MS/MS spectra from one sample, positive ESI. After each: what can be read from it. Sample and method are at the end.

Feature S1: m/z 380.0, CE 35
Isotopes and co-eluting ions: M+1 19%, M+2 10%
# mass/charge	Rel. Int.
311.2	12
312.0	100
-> Likely inorganic or metal-containing ion. Estimated probability 0.65. Elutes at 11.9 min.

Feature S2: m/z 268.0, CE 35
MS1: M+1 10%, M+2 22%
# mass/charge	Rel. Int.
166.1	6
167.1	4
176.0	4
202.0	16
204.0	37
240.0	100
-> Likely inorganic or metal-containing ion. Estimated probability 0.80. Elutes at 6.0 min.

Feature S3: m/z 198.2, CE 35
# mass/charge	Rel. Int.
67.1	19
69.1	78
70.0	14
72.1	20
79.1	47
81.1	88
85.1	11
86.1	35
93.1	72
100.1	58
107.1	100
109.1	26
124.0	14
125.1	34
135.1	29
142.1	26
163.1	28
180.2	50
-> Ion formula probably C12H24NO+. Elutes at 24.9 min.

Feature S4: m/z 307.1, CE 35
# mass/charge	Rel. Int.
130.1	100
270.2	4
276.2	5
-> Likely multiply charged ion. This ion alone may not settle the call. Estimated probability 0.90. Elutes at 11.3 min.

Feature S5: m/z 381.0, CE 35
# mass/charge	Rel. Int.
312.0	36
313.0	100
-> Likely metal adduct ion. Estimated probability 0.57. Elutes at 15.6 min.

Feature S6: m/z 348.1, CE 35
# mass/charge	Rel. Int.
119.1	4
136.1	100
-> [M+H]+ of C10H14N5O7P; a weak lead is adenosine 5'-monophosphate, Nc1ncnc2c1ncn2C1OC(COP(=O)(O)O)C(O)C1O or something close to it. Estimated probability 0.68. Elutes at 7.3 min.
Candidates for C10H14N5O7P [M+H]+, with the chance of each: 7% adenosine 5'-monophosphate, Nc1ncnc2c1ncn2C1OC(COP(=O)(O)O)C(O)C1O; 7% 3'-AMP, Nc1ncnc2c1ncn2C1OC(CO)C(OP(=O)(O)O)C1O; 7% 2'-Adenylic acid, Nc1ncnc2c1ncn2C1OC(CO)C(O)C1OP(=O)(O)O; 79% other

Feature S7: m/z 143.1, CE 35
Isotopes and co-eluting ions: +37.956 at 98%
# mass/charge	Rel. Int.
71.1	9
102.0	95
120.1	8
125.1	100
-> Ion formula probably C7H15N2O+. Elutes at 16.7 min.

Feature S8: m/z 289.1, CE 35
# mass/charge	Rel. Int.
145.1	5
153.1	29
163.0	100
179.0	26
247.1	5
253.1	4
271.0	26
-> Ion formula probably C15H13O6+. This scan alone may not settle the call. Estimated probability 0.70. Elutes at 26.1 min.

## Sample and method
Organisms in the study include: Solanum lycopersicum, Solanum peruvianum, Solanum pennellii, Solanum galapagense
Mass spectrometer: LTQ-FT (Thermo Fisher Scientific)
This injection: organism: Solanum lycopersicum; tissue: fruit; cultivar: Furikoma
Title: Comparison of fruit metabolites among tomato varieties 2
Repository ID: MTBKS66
